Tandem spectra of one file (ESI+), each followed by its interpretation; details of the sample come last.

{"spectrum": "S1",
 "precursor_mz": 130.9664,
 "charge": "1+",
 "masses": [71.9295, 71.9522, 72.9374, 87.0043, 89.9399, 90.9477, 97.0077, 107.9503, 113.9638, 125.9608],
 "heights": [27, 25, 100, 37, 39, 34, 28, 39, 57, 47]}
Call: Probably not a sample metabolite as such: iron adduct ion, FeC2H5NO2+. RT 246 s.

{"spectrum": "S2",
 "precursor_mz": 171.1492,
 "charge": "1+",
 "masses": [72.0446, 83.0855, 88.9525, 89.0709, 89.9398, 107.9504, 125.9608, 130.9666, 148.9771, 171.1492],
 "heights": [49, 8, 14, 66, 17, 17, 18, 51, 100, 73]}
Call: Peaks explained: 89.0709 C3H9N2O+, 83.0855 C6H11+, 72.0446 C3H6NO+. Best ion formula, uncertain: C9H19N2O+. Much of the strong signal is not assigned to this ion. RT 250 s.

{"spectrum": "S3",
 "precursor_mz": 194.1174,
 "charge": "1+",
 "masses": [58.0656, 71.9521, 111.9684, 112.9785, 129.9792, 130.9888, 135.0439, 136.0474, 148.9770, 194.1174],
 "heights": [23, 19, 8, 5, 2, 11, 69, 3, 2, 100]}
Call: Fragment formulas: 135.0439 C8H7O2+, 58.0656 C3H8N+. C11H16NO2+; most likely C11H16NO2 as [M]+. No structure assigned. RT 256 s.
Ranked candidates for C11H16NO2 [M]+: (4-carboxyphenyl)methyl-trimethylazanium, C[N+](C)(C)Cc1ccc(C(=O)O)cc1 (0.48) | (3-carboxyphenyl)methyl-trimethylazanium, C[N+](C)(C)Cc1cccc(C(=O)O)c1 (0.03) | not listed (0.49)

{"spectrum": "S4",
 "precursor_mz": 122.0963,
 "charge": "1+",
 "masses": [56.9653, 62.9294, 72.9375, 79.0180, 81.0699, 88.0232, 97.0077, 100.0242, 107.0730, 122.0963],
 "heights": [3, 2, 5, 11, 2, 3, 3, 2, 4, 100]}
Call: Composition C8H12N+; not identified further. A better scan would help confirm this. RT 257 s.

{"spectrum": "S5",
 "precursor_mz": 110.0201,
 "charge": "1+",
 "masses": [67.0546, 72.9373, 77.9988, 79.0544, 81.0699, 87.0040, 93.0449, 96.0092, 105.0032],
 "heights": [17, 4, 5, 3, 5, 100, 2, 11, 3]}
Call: Probably not a sample metabolite as such: magnesium adduct ion, MgC2H4N3O+. A better scan would help confirm this. RT 260 s.

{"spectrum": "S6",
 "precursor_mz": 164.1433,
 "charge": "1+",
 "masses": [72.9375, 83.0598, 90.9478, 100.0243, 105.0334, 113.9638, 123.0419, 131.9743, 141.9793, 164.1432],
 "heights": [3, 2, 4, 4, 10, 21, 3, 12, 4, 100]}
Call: Composition C11H18N+; not identified further. A better scan would help confirm this. RT 264 s.

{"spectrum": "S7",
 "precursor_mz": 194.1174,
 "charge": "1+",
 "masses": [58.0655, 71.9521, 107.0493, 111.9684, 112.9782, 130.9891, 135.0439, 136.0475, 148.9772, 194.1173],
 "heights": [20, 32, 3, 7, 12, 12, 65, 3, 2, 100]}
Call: Peaks explained: 135.0439 C8H7O2+, 107.0493 C7H7O+, 58.0655 C3H8N+. C11H16NO2+; most likely C11H16NO2 as [M]+. No structure assigned. RT 266 s.
Ranked candidates for C11H16NO2 [M]+: (4-carboxyphenyl)methyl-trimethylazanium, C[N+](C)(C)Cc1ccc(C(=O)O)cc1 (0.48) | (3-carboxyphenyl)methyl-trimethylazanium, C[N+](C)(C)Cc1cccc(C(=O)O)c1 (0.03) | not listed (0.49)

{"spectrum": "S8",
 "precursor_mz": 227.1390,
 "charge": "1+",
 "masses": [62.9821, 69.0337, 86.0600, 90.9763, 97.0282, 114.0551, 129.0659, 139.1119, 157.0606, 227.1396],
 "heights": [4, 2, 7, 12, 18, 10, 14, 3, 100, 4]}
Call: [M+H]+ of C11H18N2O3, probably pentobarbital, CCCC(C)C1(CC)C(=O)NC(=O)NC1=O. Class: Azolidines. RT 268 s.
Ranked candidates for C11H18N2O3 [M+H]+: pentobarbital, CCCC(C)C1(CC)C(=O)NC(=O)NC1=O (0.74) | not listed (0.26)

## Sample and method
Species: Rattus
MS platform: Q Exactive
Preparation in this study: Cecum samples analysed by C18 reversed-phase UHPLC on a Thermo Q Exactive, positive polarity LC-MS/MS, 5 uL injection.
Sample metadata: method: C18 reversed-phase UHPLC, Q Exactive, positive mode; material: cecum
Dataset: SEED - Rat Cecum
